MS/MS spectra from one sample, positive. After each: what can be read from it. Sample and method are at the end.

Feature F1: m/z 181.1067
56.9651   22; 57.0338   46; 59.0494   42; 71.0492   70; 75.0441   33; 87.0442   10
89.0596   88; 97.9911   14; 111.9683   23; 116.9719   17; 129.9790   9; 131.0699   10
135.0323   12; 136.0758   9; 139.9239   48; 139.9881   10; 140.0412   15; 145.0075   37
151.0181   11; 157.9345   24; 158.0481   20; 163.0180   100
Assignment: Ion formula probably C7H17O5+. This scan alone may not settle the call. It comes off at 130 s.

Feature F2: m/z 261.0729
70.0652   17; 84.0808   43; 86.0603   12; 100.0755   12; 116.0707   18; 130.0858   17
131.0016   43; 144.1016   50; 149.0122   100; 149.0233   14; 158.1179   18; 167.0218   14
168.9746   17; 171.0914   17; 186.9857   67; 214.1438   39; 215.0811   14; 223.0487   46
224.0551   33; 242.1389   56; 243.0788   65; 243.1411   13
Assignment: Low-mass fragments fit 144.1016 C7H14NO2+, 130.0858 C6H12NO2+, 116.0707 C5H10NO2+, 100.0755 C5H10NO+, 86.0603 C4H8NO+, 84.0808 C5H10N+, 70.0652 C4H8N+. Often a marker: 84.0808 (lysine or pipecolate immonium), 70.0652 (proline immonium); isomers are possible. Formula: undetermined. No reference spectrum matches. It comes off at 131 s.

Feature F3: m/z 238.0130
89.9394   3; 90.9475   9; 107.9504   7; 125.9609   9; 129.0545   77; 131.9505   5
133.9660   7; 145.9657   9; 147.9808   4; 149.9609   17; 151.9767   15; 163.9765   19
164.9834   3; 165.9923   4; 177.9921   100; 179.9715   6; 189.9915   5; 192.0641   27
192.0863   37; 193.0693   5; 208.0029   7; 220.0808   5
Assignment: Reads as inorganic or metal-containing ion. It comes off at 130 s.

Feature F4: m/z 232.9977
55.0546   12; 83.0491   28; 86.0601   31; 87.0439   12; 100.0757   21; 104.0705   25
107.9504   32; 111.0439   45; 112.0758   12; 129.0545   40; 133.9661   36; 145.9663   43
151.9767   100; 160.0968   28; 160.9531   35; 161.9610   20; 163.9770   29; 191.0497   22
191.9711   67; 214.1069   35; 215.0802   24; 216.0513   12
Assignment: Reads as inorganic or metal-containing ion. This scan alone may not settle the call. It comes off at 129 s.

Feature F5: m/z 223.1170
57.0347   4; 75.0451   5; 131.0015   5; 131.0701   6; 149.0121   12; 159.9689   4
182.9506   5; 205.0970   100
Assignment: Ion formula probably C9H19O6+. Another ion of the same compound would help confirm this. Some main peaks are unassigned, so the spectrum may be mixed. It comes off at 130 s.

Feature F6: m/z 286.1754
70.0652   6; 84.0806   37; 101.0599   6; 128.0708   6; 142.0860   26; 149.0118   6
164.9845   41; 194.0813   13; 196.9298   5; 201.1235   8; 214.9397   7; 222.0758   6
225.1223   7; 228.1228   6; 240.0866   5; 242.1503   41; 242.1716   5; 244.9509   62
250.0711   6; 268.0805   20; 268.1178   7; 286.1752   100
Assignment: Ion formula C13H24N3O4+; adduct and structure open. This scan alone may not settle the call. It comes off at 129 s.

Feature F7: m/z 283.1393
70.0652   100 "C4H8N+"; 84.0809   14 "C5H10N+ loss of C7H9N3O4"; 87.0442   5 "C4H7O2+ loss of C8H12N4O2"; 95.0604   5 "C5H7N2+ loss of C7H12N2O4"; 101.0598   14 "C5H9O2+ loss of C7H10N4O2"; 110.0600   9 "C6H8NO+ loss of C6H11N3O3"
112.0868   47 "C5H10N3+ loss of C7H9NO4"; 114.1026   9 "C5H12N3+ loss of C7H7NO4"; 134.0963   22 "C9H12N+ loss of C3H7N3O4"; 136.0616   22; 162.0915   15 "C10H12NO+ loss of C2H7N3O3"; 166.0501   24 "C8H8NO3+ loss of C4H11N3O"
178.0858   5 "C10H12NO2+ loss of C2H7N3O2"; 182.0814   22 "C9H12NO3+ loss of C3H7N3O"; 204.1130   13 "C11H14N3O+ loss of CH5NO3"; 205.0971   14 "C11H13N2O2+ loss of CH6N2O2"; 206.0809   19 "C11H12NO3+ loss of CH7N3O"; 221.1389   5 "C11H17N4O+ loss of CH2O3"
248.1036   20 "C12H14N3O3+ loss of H2O + NH3"; 265.1295   54 "C12H17N4O3+ loss of H2O"; 265.1559   4; 283.1355   46
Assignment: Ion C12H19N4O4+, likely [M+H]+ of C12H18N4O4; structure open. Class: Carboxylic acids and derivatives. This scan alone may not settle the call. It comes off at 129 s.
Candidates for C12H18N4O4 [M+H]+, with the chance of each: N=C(N)NCCCC(C(=O)O)n1c(C=O)ccc1CO (in silico) (11%) | NC(N)=NCCCC(N=Cc1ccc(CO)o1)C(=O)O (7%) | something else (82%)

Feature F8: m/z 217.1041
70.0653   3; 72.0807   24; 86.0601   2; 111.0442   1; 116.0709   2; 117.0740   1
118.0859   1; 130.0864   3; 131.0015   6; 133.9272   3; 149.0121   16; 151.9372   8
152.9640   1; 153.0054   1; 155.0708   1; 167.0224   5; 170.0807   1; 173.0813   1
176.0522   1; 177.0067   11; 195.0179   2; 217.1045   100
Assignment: Low-mass fragments fit 86.0601 C4H8NO+, 72.0807 C4H10N+. Formula: undetermined. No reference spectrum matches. It comes off at 130 s.

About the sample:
Organism: Equus quagga boehmi
MS platform: Q Exactive
Study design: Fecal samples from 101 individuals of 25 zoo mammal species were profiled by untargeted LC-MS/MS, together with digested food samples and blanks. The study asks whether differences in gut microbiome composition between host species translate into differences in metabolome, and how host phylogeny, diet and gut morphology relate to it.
Method: LC-MS/MS, Q Exactive, DDA
Material: feces
Extract: 50% methanol
Title: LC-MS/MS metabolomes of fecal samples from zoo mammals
Keywords: Feces
Accession: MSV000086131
